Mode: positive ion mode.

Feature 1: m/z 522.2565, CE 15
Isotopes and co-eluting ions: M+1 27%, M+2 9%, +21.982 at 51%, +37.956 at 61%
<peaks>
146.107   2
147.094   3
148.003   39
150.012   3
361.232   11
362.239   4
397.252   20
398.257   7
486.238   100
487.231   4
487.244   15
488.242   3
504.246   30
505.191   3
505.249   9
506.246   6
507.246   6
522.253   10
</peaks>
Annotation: Precursor loses H2O to 504.246, 2 H2O to 486.238. Tentative formulas, best first: C27H35F3N3O4+ 0.11. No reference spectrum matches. Eluted at 1.8 min.

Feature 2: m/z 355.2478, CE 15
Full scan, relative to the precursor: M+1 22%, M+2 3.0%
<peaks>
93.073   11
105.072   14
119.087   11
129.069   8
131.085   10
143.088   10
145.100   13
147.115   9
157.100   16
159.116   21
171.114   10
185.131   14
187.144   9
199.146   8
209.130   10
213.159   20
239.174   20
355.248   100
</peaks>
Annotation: Assigned ions: 185.131 C14H17+, 159.116 C12H15+, 157.100 C12H13+, 145.100 C11H13+, 131.085 C10H11+, 119.087 C9H11+. Best ion formula, uncertain: C20H35O5+. Eluted at 1.8 min.

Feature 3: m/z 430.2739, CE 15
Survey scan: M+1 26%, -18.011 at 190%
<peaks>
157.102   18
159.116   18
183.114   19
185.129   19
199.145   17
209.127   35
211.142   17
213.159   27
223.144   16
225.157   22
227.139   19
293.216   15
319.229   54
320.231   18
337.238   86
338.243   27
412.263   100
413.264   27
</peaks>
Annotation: Precursor loses H2O to 412.263. Tentative formulas, best first: C21H40N3O4S+ 0.10. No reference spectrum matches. Eluted at 2.0 min.

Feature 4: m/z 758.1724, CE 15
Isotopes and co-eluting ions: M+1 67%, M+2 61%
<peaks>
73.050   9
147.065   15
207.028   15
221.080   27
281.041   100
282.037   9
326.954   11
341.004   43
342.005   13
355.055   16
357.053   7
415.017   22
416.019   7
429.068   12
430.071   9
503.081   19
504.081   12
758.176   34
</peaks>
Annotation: Tentative formulas, best first: C31H36NO21+ 0.28. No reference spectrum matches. Eluted at 2.4 min.

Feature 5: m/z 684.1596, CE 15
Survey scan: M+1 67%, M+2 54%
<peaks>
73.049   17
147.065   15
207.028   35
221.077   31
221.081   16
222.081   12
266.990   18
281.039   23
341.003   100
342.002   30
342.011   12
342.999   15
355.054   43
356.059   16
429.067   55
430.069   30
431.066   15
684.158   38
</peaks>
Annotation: Formula: undetermined. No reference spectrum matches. Eluted at 2.4 min.

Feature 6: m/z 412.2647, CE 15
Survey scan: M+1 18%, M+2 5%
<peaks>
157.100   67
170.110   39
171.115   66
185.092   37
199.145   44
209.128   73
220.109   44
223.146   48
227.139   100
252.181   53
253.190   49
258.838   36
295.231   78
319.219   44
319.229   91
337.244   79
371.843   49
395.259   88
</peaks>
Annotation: Formula: undetermined. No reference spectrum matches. Eluted at 5.2 min.

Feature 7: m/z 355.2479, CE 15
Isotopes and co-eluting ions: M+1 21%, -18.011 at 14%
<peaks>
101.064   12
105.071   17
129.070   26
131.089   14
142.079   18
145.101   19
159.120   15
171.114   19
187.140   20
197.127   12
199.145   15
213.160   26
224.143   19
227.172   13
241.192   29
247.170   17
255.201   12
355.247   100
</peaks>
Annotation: Main product ions: 241.192 C18H25+, 129.070 C10H9+. Best ion formula, uncertain: C20H35O5+. Eluted at 6.1 min.

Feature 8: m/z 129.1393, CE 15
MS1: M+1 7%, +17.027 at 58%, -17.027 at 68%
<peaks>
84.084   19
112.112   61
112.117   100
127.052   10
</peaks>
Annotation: Precursor loses NH3 to 112.112. The ion is C7H17N2+. A better scan would help confirm this. Eluted at 6.9 min.

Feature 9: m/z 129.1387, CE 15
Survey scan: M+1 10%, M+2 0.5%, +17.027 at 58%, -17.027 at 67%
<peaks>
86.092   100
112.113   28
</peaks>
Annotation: Precursor loses NH3 to 112.113. The ion is C7H17N2+. A better scan would help confirm this. Some main peaks are unassigned, so the spectrum may be mixed. Eluted at 7.0 min.

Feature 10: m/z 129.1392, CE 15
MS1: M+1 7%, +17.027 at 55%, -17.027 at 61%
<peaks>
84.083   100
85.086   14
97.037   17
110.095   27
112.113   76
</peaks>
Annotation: Precursor loses NH3 to 112.113. Best ion formula, uncertain: C7H17N2+. Some main peaks are unassigned, so the spectrum may be mixed. Eluted at 7.5 min.

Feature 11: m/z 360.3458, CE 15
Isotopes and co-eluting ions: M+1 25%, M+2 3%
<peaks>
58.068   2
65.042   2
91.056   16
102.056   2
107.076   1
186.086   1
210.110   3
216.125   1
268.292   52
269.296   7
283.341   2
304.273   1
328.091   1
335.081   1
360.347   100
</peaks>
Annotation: Best ion formula, uncertain: C21H46NO3+. The call may need more than this one scan. Eluted at 7.8 min.

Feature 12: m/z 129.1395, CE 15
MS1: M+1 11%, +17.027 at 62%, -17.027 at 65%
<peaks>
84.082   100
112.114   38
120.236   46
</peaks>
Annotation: Precursor loses NH3 to 112.114, C2H7N to 84.082. The ion is C7H17N2+. Estimated probability 1.00. Eluted at 8.3 min.
Chance of each structure for C7H16N2 [M+H]+: 3-pyrrolidin-1-ylpropan-1-amine, NCCCN1CCCC1: 0.21; something else: 0.79

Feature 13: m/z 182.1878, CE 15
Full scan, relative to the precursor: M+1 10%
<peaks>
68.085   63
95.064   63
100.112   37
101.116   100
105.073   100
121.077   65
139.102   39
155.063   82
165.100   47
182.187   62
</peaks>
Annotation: The ion is C12H24N+. A better scan would help confirm this. Some main peaks are unassigned, so the spectrum may be mixed. Eluted at 8.9 min.

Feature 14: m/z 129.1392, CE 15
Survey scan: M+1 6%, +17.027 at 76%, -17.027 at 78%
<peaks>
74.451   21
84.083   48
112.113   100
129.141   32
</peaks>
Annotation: Precursor loses NH3 to 112.113. C7H17N2+; most likely C7H16N2 as [M+H]+. No structure assigned. Estimated probability 0.97. Eluted at 9.0 min.

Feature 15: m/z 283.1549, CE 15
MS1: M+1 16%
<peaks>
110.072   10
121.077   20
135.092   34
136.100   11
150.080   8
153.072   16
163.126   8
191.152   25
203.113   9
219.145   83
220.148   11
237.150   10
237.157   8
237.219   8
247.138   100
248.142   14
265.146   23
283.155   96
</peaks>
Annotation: Precursor loses H2O to 265.146, CH2O2 to 237.150. Formula: undetermined. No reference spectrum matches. Eluted at 9.3 min.

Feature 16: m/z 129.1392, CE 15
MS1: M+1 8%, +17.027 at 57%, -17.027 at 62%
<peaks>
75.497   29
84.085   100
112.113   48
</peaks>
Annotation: Precursor loses NH3 to 112.113. C7H17N2+; most likely C7H16N2 as [M+H]+. No structure assigned. Some main peaks are unassigned, so the spectrum may be mixed. Eluted at 10.0 min.

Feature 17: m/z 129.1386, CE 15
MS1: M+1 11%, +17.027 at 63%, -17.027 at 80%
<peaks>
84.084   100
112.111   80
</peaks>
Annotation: Precursor loses NH3 to 112.111. C7H17N2+; most likely C7H16N2 as [M+H]+. No structure assigned. Some main peaks are unassigned, so the spectrum may be mixed. Eluted at 10.1 min.

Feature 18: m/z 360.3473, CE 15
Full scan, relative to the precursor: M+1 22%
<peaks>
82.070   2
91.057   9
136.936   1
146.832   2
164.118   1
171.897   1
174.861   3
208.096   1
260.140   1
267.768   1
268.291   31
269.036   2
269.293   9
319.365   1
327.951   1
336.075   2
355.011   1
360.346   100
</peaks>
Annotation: Best ion formula, uncertain: C21H46NO3+. The call may need more than this one scan. Eluted at 10.2 min.

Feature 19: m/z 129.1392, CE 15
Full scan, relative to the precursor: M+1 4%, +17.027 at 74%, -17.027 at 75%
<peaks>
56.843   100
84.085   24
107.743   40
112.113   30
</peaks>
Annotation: Precursor loses NH3 to 112.113. C7H17N2+; most likely C7H16N2 as [M+H]+. No structure assigned. Some main peaks are unassigned, so the spectrum may be mixed. Eluted at 13.6 min.

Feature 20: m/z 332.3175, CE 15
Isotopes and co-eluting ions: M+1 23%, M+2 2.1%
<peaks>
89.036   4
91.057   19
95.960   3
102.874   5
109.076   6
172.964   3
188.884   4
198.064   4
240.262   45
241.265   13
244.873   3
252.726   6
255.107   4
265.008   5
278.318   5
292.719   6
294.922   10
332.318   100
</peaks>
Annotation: Small ions: 109.076 C6H9N2+. Formula: undetermined. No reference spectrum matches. Eluted at 14.7 min.

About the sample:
Acquired on: Waters SYNAPT G2-S
